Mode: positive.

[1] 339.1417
339.1411 100 C15H24NaO7+ precursor
280.1648 22
247.0939 95 C12H16NaO4+ (C3H8O3 lost)
177.0910 11 C11H13O2+
141.0181 12 C6H5O4+
136.0756 12
115.0366 20 C3H8NaO3+
114.0662 10
103.0389 15 C4H7O3+
85.0285 53 C4H5O2+
Annotation: C15H24NaO7+; most likely C15H24O7 as [M+Na]+. No structure assigned. Confidence 0.86. tR 182 s.

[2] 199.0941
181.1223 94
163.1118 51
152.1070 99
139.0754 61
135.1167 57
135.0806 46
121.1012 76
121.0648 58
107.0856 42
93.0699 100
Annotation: Composition C8H16NaO4+; not identified further. Another ion of the same compound would help confirm this. tR 182 s.

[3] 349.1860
267.1588 9 C15H23O4+ (CH6O4 lost)
249.1484 10 C15H21O3+
155.1431 42 C10H19O+
141.0182 37 C6H5O4+
137.1325 55 C10H17+
135.1168 9 C10H15+
95.0855 19 C7H11+
85.0285 13 C4H5O2+
81.0700 100 C6H9+
69.0702 7 C5H9+
Annotation: C16H29O8+; most likely C16H28O8 as [M+H]+. No structure assigned. Confidence 0.84. tR 184 s.

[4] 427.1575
427.1569 15 C18H28NaO10+ precursor
347.2412 3
346.2382 5
252.1286 7
251.1252 100 C12H20NaO4+
217.1435 10 C11H21O4+
199.1328 5 C11H19O3+
143.1067 14 C8H15O2+
125.0961 16 C8H13O+
97.1012 7 C7H13+
Annotation: C18H28NaO10+; most likely C18H28O10 as [M+Na]+. No structure assigned. Confidence 0.76. tR 184 s.

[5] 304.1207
180.1017 13 C10H14NO2+
164.0376 49 C5H10NO3S+
141.0910 43 C8H13O2+
123.0804 26 C8H11O+
122.0270 100 C3H8NO2S+
118.0321 14 C4H8NOS+
95.0855 69 C7H11+
85.0285 41 C4H5O2+
81.0700 15 C6H9+
76.0217 12 C2H6NS+
Annotation: C13H22NO5S+; most likely C13H21NO5S as [M+H]+. No structure assigned. Confidence 0.82. tR 186 s.

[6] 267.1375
267.1385 22 C18H19O2+ precursor
173.0962 6 C12H13O+ (C6H6O lost)
159.0805 16 C11H11O+
147.0804 20 C10H11O+
135.0804 4
133.0648 33 C9H9O+
121.0648 10 C8H9O+
108.0524 3
107.0491 100 C7H7O+
98.0213 4
Annotation: C18H19O2+; most likely C18H18O2 as [M+H]+. No structure assigned. Confidence 0.79. tR 189 s.
Ranked candidates for C18H18O2 [M+H]+: 4b,5,6,10b,11,12-hexahydrochrysene-2,8-diol, Oc1ccc2c(c1)CCC1c3ccc(O)cc3CCC21: 8% | Oc1ccc2c(c1)CCC1(C2)Cc2ccc(O)cc2C1: 5% | Oc1ccc2c(c1)CC1(CC2)Cc2ccc(O)cc2C1: 4% | something else: 83%

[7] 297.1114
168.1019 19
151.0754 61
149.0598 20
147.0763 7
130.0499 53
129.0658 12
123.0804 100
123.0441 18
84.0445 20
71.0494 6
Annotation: Candidate ion formulas, none certain: C10H21N2O6S+, score 0.63. If right, neutral C10H20N2O6S, [M+H]+. If C10H21N2O6S+: assigned ions: 168.1019 C9H14NO2+, 151.0754 C9H11O2+, 149.0598 C9H9O2+, 147.0763 C5H11N2O3+, 130.0499 C5H8NO3+, 129.0658 C5H9N2O2+, 123.0804 C8H11O+, 123.0441 C7H7O2+, 84.0445 C4H6NO+, 71.0494 C4H7O+. tR 193 s.

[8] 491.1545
315.1220 8 C18H19O5+
297.1115 62 C18H17O4+
279.1011 7 C18H15O3+
187.0754 8 C12H11O2+
175.0753 5 C11H11O2+
161.0598 6 C10H9O2+
159.0805 5 C11H11O+
149.0598 97 C9H9O2+
123.0440 100 C7H7O2+
107.0491 6 C7H7O+
Annotation: Best ion formula, uncertain: C24H27O11+. Confidence 0.71. tR 193 s.

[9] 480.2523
305.0989 3
220.1366 33 C10H22NO2S+
204.1132 5
203.1100 100 C10H19O2S+
144.0808 3
143.1066 12 C8H15O2+
125.0961 30 C8H13O+
97.1012 16 C7H13+
83.0856 4 C6H11+
61.0110 5 C2H5S+
Annotation: Best ion formula, uncertain: C24H38N3O5S+. Confidence 0.51. tR 195 s.

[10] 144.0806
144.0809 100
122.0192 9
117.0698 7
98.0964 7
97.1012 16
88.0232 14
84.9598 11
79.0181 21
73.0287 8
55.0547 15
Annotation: Best ion formula, uncertain: C10H10N+. Possibly formed in the source. tR 195 s.

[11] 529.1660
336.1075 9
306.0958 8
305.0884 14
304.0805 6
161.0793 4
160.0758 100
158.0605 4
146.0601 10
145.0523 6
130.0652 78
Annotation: Candidate ion formulas, none certain: C22H29N2O13+, score 0.54. If right, neutral C22H28N2O13, [M+H]+. If C22H29N2O13+: peaks explained: 336.1075 C16H18NO7+, 304.0805 C15H14NO6+, 160.0758 C10H10NO+, 146.0601 C9H8NO+, 130.0652 C9H8N+. tR 196 s.

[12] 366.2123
173.1536 6 C10H21O2+
156.1464 6
155.1431 100 C10H19O+
141.0182 13 C6H5O4+
138.1358 4
137.1325 87 C10H17+
111.1169 3
97.1012 5 C7H13+
95.0855 36 C7H11+
81.0700 59 C6H9+
Annotation: C16H32NO8+; most likely C16H28O8 as [M+NH4]+. No structure assigned. Confidence 0.82. tR 196 s.

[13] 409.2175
215.1277 40 C11H19O4+
179.1066 33 C11H15O2+
155.1430 100 C10H19O+
151.1118 60 C10H15O+
150.1359 85
149.1326 84 C11H17+
137.1325 78 C10H17+
95.0855 39 C7H11+
93.0699 29 C7H9+
81.0700 75 C6H9+
Annotation: Best ion formula, uncertain: C17H33N2O9+. Another ion of the same compound would help confirm this. Confidence 0.88. tR 197 s.

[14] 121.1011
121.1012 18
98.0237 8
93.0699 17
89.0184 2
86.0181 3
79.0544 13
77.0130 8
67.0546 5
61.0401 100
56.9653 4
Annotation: Best ion formula, uncertain: C9H13+. Much of the strong signal is not assigned to this ion. tR 204 s.

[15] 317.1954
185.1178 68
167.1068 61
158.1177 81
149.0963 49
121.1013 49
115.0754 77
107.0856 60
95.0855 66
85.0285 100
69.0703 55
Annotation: Low-mass fragments fit 158.1177 C8H16NO2+, 149.0963 C10H13O+, 121.1013 C9H13+, 115.0754 C6H11O2+, 107.0856 C8H11+, 95.0855 C7H11+, 85.0285 C4H5O2+, 69.0703 C5H9+. tR 205 s.

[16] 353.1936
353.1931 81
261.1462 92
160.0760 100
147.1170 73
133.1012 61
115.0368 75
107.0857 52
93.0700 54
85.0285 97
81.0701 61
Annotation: Low-mass fragments fit 147.1170 C11H15+, 133.1012 C10H13+, 107.0857 C8H11+, 93.0700 C7H9+, 85.0285 C4H5O2+, 81.0701 C6H9+. tR 207 s.

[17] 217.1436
171.1169 15
143.1067 26 C8H15O2+ (C3H6O2 lost)
133.0648 12 C9H9O+ (C2H12O3 lost)
125.0961 100 C8H13O+ (C3H8O3 lost)
107.0856 16 C8H11+
97.1013 92 C7H13+
83.0857 23 C6H11+
81.0701 16 C6H9+
67.0546 13 C5H7+
55.0547 45 C4H7+
Annotation: A weak lead: MG 8:0;O, C11H22O5, [M+H-H2O]+. Confidence 0.75. tR 208 s.

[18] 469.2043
293.1714 52 C15H26NaO4+
258.1781 16
257.1745 62 C14H25O4+
239.1641 19 C14H23O3+
222.1570 31
221.1538 100 C14H21O2+
203.1433 20 C14H19O+
185.1319 10 C14H17+
175.1478 9 C13H19+
139.0755 10 C8H11O2+
Annotation: Best ion formula, uncertain: C21H34NaO10+. Confidence 0.68. tR 209 s.

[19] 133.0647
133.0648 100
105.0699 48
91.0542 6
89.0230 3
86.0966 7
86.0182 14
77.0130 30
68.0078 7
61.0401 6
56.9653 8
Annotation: Mass differences fit CO to 105.0699, C2H2O to 91.0542. Low-mass fragments fit 105.0699 C8H9+, 91.0542 C7H7+, 86.0966 C5H12N+. tR 210 s.

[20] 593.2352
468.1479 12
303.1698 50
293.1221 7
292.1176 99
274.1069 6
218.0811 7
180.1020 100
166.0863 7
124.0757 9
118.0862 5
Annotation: Low-mass fragments fit 124.0757 C7H10NO+, 118.0862 C5H12NO2+. tR 210 s.

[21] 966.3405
334.1326 3
300.1306 6
299.1273 100 C18H19O4+
282.1190 2
281.1170 34 C18H17O3+
263.1065 15 C18H15O2+
245.0958 2
149.0601 5 C9H9O2+
133.0648 41 C9H9O+
107.0491 15 C7H7O+
Annotation: Best ion formula, uncertain: C48H56NO20+. Confidence 0.51. tR 212 s.

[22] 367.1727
367.1729 45 C17H28NaO7+ precursor
331.2268 6
287.1249 4
276.1283 7
275.1251 100 C14H20NaO4+ (C3H8O3 lost)
271.2047 3
197.0807 7 C10H13O4+
181.1054 3
165.0911 3
115.0366 37 C3H8NaO3+
Annotation: Best ion formula, uncertain: C17H28NaO7+. This spectrum alone may not be enough to confirm it. Confidence 0.61. tR 214 s.

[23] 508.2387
331.2272 16 C21H31O3+
316.0674 16
192.0502 28 C6H10NO6+
176.0555 100 C6H10NO5+
174.0397 19 C6H8NO5+
158.0449 75 C6H8NO4+
141.0183 45 C6H5O4+
140.0343 71
97.0285 34 C5H5O2+
83.0857 43 C6H11+
Annotation: Best ion formula, uncertain: C22H38NO12+. Confidence 0.85. tR 220 s.

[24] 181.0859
163.0748 6 C10H11O2+ (H2O lost)
149.0360 7
135.0805 10 C9H11O+ (CH2O2 lost)
121.1012 7
121.0648 76 C8H9O+ (C2H4O2 lost)
106.0369 16
105.0335 100 C7H5O+ (C3H8O2 lost)
95.0491 11 C6H7O+ (C4H6O2 lost)
93.0699 9 C7H9+ (C3H4O3 lost)
56.9652 6
Annotation: C10H13O3+; most likely C10H12O3 as [M+H]+. No structure assigned. Confidence 0.83. tR 223 s.

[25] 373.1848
267.1584 16 C15H23O4+
179.1430 27 C12H19O+
161.1324 27 C12H17+
141.0180 17 C6H5O4+
137.1326 28 C10H17+
135.1168 16 C10H15+
95.0855 43 C7H11+
85.0285 100 C4H5O2+
81.0701 39 C6H9+
60.0813 16
Annotation: Best ion formula, uncertain: C18H29O8+. Confidence 0.62. tR 223 s.

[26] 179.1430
179.1429 19 C12H19O+ precursor
161.1325 17 C12H17+ (H2O lost)
161.0961 19
151.1118 24 C10H15O+ (C2H4 lost)
133.1011 34 C10H13+ (C2H6O lost)
119.0855 15 C9H11+ (C3H8O lost)
105.0698 17 C8H9+ (C4H10O lost)
105.0335 100
91.0542 14 C7H7+ (C5H12O lost)
81.0700 12 C6H9+ (C6H10O lost)
Annotation: Composition C12H19O+; not identified further. Confidence 1.00. tR 225 s.

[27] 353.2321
219.1382 54 C14H19O2+
213.0757 58 C10H13O5+
151.1117 54 C10H15O+
133.1012 100 C10H13+
107.0855 87 C8H11+
105.0699 56 C8H9+
95.0855 50 C7H11+
93.0699 52 C7H9+
85.0285 95 C4H5O2+
81.0700 94 C6H9+
Annotation: C20H33O5+; most likely C20H32O5 as [M+H]+. No structure assigned. Confidence 0.77. tR 226 s.

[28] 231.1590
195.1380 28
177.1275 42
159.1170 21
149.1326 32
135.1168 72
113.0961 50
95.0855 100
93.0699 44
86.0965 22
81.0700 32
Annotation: Mass differences fit 2 H2O to 195.1380, 3 H2O to 177.1275. Low-mass fragments fit 113.0961 C7H13O+, 95.0855 C7H11+, 86.0965 C5H12N+, 81.0700 C6H9+. Often a marker: 86.0965 (leucine or isoleucine immonium); isomers are possible. tR 227 s.

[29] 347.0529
347.0530 28 C11H20N2NaO3S3+ precursor
186.0196 30
165.0914 6 C10H13O2+
152.0319 100 C5H7NNaO3+
130.0862 7 C6H12NO2+
130.0501 8 C5H8NO3+
95.0854 6 C7H11+
85.0285 5 C4H5O2+
84.0809 8 C5H10N+
81.0703 5 C6H9+
Annotation: [M+Na]+ of C11H20N2O3S3; best candidate, uncertain: CSCCCCNC(=S)SCC(NC(C)=O)C(=O)O. Confidence 0.50. tR 227 s.
Ranked candidates for C11H20N2O3S3 [M+Na]+: CSCCCCNC(=S)SCC(NC(C)=O)C(=O)O: 50% | something else: 50%

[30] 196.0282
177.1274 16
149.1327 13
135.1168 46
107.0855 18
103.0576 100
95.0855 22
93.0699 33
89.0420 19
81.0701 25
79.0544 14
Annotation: Low-mass fragments fit 79.0544 C6H7+. tR 227 s.

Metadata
Organism: Homo sapiens
Instrument: Q Exactive
Method: C18 RP-UHPLC, positive mode, Q Exactive
Material: urine
Study: IIN - Seed Urine Data
